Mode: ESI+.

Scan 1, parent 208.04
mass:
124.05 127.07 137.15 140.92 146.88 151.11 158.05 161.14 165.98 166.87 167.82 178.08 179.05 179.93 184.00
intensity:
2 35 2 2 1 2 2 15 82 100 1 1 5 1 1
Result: Likely inorganic or metal-containing ion. A better scan would help confirm this. tR 1393 s.

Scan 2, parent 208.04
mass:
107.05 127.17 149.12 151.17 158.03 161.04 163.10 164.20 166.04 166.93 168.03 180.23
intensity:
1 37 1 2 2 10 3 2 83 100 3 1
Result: Likely inorganic or metal-containing ion. A better scan would help confirm this. tR 1390 s.

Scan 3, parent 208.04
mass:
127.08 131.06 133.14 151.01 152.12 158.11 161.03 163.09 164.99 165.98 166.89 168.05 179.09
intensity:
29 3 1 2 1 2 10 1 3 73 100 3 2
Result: Likely inorganic or metal-containing ion. A better scan would help confirm this. tR 1399 s.

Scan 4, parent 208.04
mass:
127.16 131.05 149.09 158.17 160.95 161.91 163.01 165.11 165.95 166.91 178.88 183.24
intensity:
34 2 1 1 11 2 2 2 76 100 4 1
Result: Likely inorganic or metal-containing ion. tR 1395 s.

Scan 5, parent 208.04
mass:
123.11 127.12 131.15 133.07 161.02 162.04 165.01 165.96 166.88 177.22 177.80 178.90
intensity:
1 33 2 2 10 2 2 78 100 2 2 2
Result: Likely inorganic or metal-containing ion. A better scan would help confirm this. tR 1404 s.

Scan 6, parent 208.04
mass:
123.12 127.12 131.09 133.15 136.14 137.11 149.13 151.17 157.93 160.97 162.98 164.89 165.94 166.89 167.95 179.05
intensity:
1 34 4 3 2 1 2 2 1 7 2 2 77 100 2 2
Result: Likely inorganic or metal-containing ion. tR 1403 s.

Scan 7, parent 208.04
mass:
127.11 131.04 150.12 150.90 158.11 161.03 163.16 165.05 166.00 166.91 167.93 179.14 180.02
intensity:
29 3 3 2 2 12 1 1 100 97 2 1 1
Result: Likely inorganic or metal-containing ion. A better scan would help confirm this. tR 1385 s.

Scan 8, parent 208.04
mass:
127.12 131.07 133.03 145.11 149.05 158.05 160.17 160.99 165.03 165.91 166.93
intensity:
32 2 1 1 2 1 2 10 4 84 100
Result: Likely inorganic or metal-containing ion. A better scan would help confirm this. tR 1397 s.

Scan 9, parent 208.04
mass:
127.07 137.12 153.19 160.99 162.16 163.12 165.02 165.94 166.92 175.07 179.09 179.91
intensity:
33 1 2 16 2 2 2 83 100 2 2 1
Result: Likely inorganic or metal-containing ion. A better scan would help confirm this. tR 1392 s.

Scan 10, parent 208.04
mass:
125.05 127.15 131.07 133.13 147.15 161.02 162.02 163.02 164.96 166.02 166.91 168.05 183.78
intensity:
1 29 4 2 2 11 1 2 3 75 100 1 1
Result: Likely inorganic or metal-containing ion. A better scan would help confirm this. tR 1387 s.

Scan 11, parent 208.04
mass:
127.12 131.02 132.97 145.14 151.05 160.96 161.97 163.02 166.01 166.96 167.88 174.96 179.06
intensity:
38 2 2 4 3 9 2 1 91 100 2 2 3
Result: Likely inorganic or metal-containing ion. A better scan would help confirm this. tR 1406 s.

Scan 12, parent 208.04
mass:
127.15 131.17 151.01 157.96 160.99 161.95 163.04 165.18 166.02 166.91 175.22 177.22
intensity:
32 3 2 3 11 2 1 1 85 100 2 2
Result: Likely inorganic or metal-containing ion. A better scan would help confirm this. tR 1398 s.

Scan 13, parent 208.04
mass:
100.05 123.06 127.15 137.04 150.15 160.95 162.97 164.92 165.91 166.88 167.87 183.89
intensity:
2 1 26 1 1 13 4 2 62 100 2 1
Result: Likely inorganic or metal-containing ion. tR 1391 s.

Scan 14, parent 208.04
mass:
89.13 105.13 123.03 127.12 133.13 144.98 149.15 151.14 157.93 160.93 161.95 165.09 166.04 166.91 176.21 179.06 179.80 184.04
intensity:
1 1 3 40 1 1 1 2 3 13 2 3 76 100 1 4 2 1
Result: Likely inorganic or metal-containing ion. A better scan would help confirm this. tR 1396 s.

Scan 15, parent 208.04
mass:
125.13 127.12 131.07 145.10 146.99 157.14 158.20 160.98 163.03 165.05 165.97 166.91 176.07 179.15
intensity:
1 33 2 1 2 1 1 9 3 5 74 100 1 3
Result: Likely inorganic or metal-containing ion. tR 1386 s.

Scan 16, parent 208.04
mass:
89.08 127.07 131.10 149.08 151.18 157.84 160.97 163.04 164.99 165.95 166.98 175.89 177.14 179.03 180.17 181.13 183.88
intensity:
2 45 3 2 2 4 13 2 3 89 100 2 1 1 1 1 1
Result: Likely inorganic or metal-containing ion. A better scan would help confirm this. tR 1401 s.

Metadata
Species: Thalassiosira pseudonana
Mass spectrometer: Thermo Scientific LTQ FT Ultra
Study design: The study characterizes dissolved organic matter produced by the diatom Thalassiosira pseudonana using untargeted metabolomics. It profiles both intracellular (endo) and extracellular (exo) metabolites.
This injection: method: reverse phase LC, LTQ FT Ultra, ESI positive; extract: 90:10 water:acetonitrile
Dataset: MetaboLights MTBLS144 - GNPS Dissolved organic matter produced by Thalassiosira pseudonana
Tags: Thalassiosira pseudonana
